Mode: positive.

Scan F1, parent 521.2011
95.0497 47 C6H7O+
107.0861 59 C8H11+
119.0861 49 C9H11+
147.0805 50 C10H11O+
189.0914 60 C12H13O2+
231.1014 47 C14H15O3+
253.1230 52 C17H17O2+
283.0970 50 C17H15O4+
303.3373 98
309.1102 49
457.1518 48 C24H25O9+ loss of C2H8O2
457.1869 59 C25H29O8+ loss of CH2O2 + H2O
461.1478 50
471.1646 69
475.1959 50
485.2203 51
503.1930 62 C26H31O10+ loss of H2O
521.2000 999 C26H33O11+ precursor
Interpretation: Likely formula C26H32O11 ([M+H]+, ion C26H33O11+). Confidence 0.87. It comes off at 8.4 min.

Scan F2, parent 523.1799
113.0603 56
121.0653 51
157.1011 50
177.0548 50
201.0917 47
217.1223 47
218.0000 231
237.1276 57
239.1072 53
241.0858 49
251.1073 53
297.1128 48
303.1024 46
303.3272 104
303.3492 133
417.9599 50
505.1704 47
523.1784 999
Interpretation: Mass differences fit H2O to 505.1704. By mass alone: 121.0653 C8H9O+, 113.0603 C6H9O2+. It comes off at 8.7 min.

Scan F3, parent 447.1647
219.9742 44
253.1225 43 C17H17O2+
267.1018 41 C17H15O3+
281.1176 60 C18H17O3+
327.1233 40 C19H19O5+
327.1585 39
341.1392 56 C20H21O5+
355.1178 43 C20H19O6+ loss of C3H8O3
359.1495 41 C20H23O6+ loss of C3H4O3
369.1340 44 C21H21O6+ loss of C2H6O3
387.1396 67
387.1815 47
401.1600 43 C22H25O7+ loss of CH2O2
415.1405 43 C22H23O8+ loss of CH4O
429.1493 94
429.1914 49
429.2757 54
447.1635 999 C23H27O9+ precursor
Interpretation: Best ion formula, uncertain: C23H27O9+. Confidence 0.86. It comes off at 8.6 min.

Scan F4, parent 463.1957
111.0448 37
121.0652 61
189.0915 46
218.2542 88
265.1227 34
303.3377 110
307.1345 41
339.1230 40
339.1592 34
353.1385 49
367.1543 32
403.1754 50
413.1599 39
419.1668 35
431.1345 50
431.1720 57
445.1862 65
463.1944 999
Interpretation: Mass differences fit H2O to 445.1862, C2H4O2 to 403.1754. By mass alone: 121.0652 C8H9O+, 111.0448 C6H7O2+. It comes off at 9.2 min.

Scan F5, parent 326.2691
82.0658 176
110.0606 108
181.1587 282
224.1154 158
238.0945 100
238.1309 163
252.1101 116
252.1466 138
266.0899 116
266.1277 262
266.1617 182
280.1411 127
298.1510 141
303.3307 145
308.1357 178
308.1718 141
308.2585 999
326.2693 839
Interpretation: Likely formula C19H35NO3 ([M+H]+, ion C19H36NO3+). It comes off at 10.3 min.

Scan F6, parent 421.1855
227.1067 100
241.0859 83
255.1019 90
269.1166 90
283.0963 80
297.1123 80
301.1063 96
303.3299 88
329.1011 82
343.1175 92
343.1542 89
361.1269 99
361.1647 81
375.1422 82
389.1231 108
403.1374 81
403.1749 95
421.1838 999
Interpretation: Composition C22H29O8+; not identified further. It comes off at 8.4 min.

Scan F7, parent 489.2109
121.0652 56 C8H9O+
173.0963 54 C12H13O+
225.0916 48 C15H13O2+
245.1172 50 C15H17O3+
281.1181 55 C18H17O3+
295.1327 52 C19H19O3+
303.3311 49
337.1436 48 C21H21O4+
411.1799 52
415.1724 48
429.1554 53 C23H25O8+ loss of C3H8O
445.1841 52
457.1494 75
457.1864 70 C25H29O8+ loss of CH4O
471.1640 56
471.2011 87
471.2378 51
489.2103 999 C26H33O9+ precursor
Interpretation: Likely formula C26H32O9 ([M+H]+, ion C26H33O9+). This scan alone may not settle the call. Confidence 0.74. It comes off at 9.1 min.
Ranked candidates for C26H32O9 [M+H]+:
Terretonin, C=C1CC2(O)C3(C)CCC(=O)C(C)(C)C3=C(O)C(=O)C2(C)C2C(=O)OC(C)(C(=O)OC)C(=O)C12C (0.40)
C=C1CC2C3(C)C(=C(O)C(=O)C2(C)C2(C(=O)OC)C(=O)C(C)OC(=O)C12C)C(C)(C)C(=O)CC3O (0.05)
22-deoxy-10-oxominiolutelide B, COC(=O)C12C(=O)C(C)OC3OC(=O)C(C)(CC4C(C)C5=CC(=O)OC(C)(C)C5=CC(O)C41C)C32 (0.05)
Terretonin E, C=C1CC2C3(C)C(=C(O)C(=O)C2(C)C2(C(=O)OC)C(=O)OC(C)C(=O)C12C)C(C)(C)C(=O)CC3O (0.03)
none of these (0.47)

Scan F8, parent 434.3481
75.0447 120 C3H7O2+
85.0291 36
106.0866 52 C4H12NO2+
108.0812 69 C7H10N+
152.0568 356
270.2790 52 C17H36NO+
288.2897 999 C17H38NO2+
434.3482 573 C23H48NO6+ precursor
Interpretation: Composition C23H48NO6+; not identified further. This scan alone may not settle the call. Confidence 0.94. It comes off at 10.0 min.

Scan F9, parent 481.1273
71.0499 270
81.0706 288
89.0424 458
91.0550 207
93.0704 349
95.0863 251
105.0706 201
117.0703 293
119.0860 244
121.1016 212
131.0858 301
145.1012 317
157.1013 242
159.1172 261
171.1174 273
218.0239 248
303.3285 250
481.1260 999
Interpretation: Tentative formulas, best first: C21H25N2O9S+, score 0.41. By mass alone: 171.1174 C13H15+, 159.1172 C12H15+, 157.1013 C12H13+, 145.1012 C11H13+, 131.0858 C10H11+, 121.1016 C9H13+, 119.0860 C9H11+, 117.0703 C9H9+, 105.0706 C8H9+, 95.0863 C7H11+, 93.0704 C7H9+. It comes off at 10.0 min.

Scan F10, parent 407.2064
135.0808 56 C9H11O+
145.1014 57 C11H13+
171.1173 53 C13H15+
175.0759 57 C11H11O2+
185.0965 70 C13H13O+
223.1123 56 C16H15O+
227.1071 61 C15H15O2+
241.0857 56
255.1015 62
269.1179 58
287.1281 55 C17H19O4+
297.1128 56
297.1489 53 C19H21O3+
303.3387 82
315.1233 52
347.1482 82
375.1414 55
407.2051 999 C22H31O7+ precursor
Interpretation: Best ion formula, uncertain: C22H31O7+. Confidence 0.87. It comes off at 10.3 min.

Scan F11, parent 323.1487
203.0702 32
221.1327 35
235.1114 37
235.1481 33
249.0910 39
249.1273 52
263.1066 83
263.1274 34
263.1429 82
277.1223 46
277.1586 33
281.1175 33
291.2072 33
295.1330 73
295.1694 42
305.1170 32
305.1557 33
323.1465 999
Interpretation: Mass differences fit C2H4O2 to 263.1274. It comes off at 9.1 min.

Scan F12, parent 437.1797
135.0808 36 C9H11O+
171.0807 33 C12H11O+
171.1171 48 C13H15+
173.0965 49 C12H13O+
177.0912 41 C11H13O2+
187.1125 34 C13H15O+
189.0910 34 C12H13O2+
197.0966 38 C14H13O+
201.0910 57 C13H13O2+
229.1221 36 C15H17O2+
243.1018 43 C15H15O3+
257.1167 35
267.1381 42 C18H19O2+
303.3380 108
345.1333 34 C19H21O6+ loss of C3H8O3
405.1536 36
419.2212 36
437.1794 999 C22H29O9+ precursor
Interpretation: Best ion formula, uncertain: C22H29O9+. This scan alone may not settle the call. Confidence 0.70. It comes off at 9.9 min.

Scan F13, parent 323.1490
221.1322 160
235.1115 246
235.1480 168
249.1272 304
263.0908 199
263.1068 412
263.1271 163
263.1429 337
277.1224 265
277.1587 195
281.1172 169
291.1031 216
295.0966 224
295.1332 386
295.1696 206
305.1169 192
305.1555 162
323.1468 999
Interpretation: Best ion formula, uncertain: C17H23O6+. This ion alone may not settle the call. It comes off at 8.6 min.

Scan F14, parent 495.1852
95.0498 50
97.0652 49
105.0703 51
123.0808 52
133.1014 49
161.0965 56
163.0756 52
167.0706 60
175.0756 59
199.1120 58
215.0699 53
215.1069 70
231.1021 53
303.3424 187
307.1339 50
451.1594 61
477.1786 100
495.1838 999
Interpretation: By mass alone: 167.0706 C9H11O3+, 133.1014 C10H13+, 123.0808 C8H11O+, 105.0703 C8H9+, 97.0652 C6H9O+, 95.0498 C6H7O+. It comes off at 8.3 min.

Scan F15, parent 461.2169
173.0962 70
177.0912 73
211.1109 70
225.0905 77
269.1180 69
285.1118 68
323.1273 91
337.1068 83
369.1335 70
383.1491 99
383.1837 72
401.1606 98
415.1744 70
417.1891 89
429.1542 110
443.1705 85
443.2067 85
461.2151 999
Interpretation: Composition C25H33O8+; not identified further. It comes off at 9.4 min.

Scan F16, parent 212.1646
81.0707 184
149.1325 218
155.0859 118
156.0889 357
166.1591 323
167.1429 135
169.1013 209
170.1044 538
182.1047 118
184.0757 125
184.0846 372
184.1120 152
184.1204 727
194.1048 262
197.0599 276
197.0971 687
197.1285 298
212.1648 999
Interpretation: Best ion formula, uncertain: C12H22NO2+. It comes off at 9.9 min.

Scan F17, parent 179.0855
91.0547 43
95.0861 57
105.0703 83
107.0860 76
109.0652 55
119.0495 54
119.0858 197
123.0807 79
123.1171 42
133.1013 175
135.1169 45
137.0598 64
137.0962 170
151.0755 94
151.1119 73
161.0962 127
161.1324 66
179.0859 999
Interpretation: By mass alone: 105.0703 C8H9+, 91.0547 C7H7+. Commonly read as 91.0547 (benzyl or tropylium), though other structures fit. It comes off at 10.2 min.

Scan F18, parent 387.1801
239.1064 74 C16H15O2+
253.1226 88 C17H17O2+
267.1017 78 C17H15O3+
267.1380 80 C18H19O2+
281.1173 77 C18H17O3+
295.1329 77 C19H19O3+ loss of C3H8O3
299.1273 89
309.1123 70 C19H17O4+ loss of C3H10O2
309.1484 86 C20H21O3+ loss of C2H6O3
313.1423 81
327.1212 127
327.1572 109
341.1378 95
341.1739 89
355.1159 78
355.1527 86
369.1698 88 C22H25O5+ loss of H2O
387.1791 999 C22H27O6+ precursor
Interpretation: Composition C22H27O6+; not identified further. Confidence 0.95. It comes off at 9.4 min.

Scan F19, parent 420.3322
73.0291 46 C3H5O2+
270.2792 175 C17H36NO+
288.2898 999 C17H38NO2+
420.3324 713 C22H46NO6+ precursor
Interpretation: Best ion formula, uncertain: C22H46NO6+. Confidence 0.81. It comes off at 10.2 min.

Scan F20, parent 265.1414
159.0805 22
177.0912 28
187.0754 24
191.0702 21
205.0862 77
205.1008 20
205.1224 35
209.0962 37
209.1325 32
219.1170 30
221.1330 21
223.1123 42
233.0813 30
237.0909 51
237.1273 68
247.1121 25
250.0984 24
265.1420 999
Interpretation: Unassigned. It comes off at 9.2 min.

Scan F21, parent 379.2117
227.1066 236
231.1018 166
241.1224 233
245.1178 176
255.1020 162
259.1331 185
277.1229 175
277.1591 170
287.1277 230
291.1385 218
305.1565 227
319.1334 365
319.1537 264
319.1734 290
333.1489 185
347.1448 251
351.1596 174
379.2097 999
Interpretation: Best ion formula, uncertain: C21H31O6+. It comes off at 10.3 min.

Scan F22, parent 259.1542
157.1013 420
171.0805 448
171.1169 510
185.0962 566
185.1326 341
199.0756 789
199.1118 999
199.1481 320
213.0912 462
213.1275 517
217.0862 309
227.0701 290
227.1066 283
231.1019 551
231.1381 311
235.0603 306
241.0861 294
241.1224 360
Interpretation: Composition C13H23O5+; not identified further. This scan alone may not settle the call. It comes off at 8.2 min.

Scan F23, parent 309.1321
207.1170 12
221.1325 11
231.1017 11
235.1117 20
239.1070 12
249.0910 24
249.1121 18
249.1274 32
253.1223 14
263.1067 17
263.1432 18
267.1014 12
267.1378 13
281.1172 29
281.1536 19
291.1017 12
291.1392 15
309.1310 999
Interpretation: Mass differences fit C2H4O2 to 249.1121. It comes off at 8.5 min.

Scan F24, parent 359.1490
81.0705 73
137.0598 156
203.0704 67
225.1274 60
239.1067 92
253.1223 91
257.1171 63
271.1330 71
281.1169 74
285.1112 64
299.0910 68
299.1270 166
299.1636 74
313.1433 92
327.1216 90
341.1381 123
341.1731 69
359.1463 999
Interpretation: Mass differences fit CH2O2 to 313.1433. By mass alone: 81.0705 C6H9+. It comes off at 9.0 min.

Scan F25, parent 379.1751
185.0959 74 C13H13O+
213.0909 76 C14H13O2+
227.1062 85
241.1225 72 C16H17O2+
245.1174 92 C15H17O3+
259.0968 73 C15H15O4+
259.1337 81 C16H19O3+
269.1181 79 C17H17O3+
273.1136 78 C16H17O4+
287.0905 75
301.1439 82 C18H21O4+ loss of C2H6O3
319.1173 73
319.1333 86
319.1540 104 C18H23O5+ loss of C2H4O2
333.1486 91
347.1080 82
351.1609 80
379.1740 999 C20H27O7+ precursor
Interpretation: Likely formula C20H26O7 ([M+H]+, ion C20H27O7+). Confidence 0.73. It comes off at 9.2 min.

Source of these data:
Listed for the study as a whole: Synechococcus, environmental samples
Instrument: Orbitrap QExactive HF
Preparation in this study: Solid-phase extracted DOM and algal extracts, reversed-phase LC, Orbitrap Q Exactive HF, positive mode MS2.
Material: mixture of algal extract and marine DOM
Title: DOM Interlab-LCMS 2021 - lab15
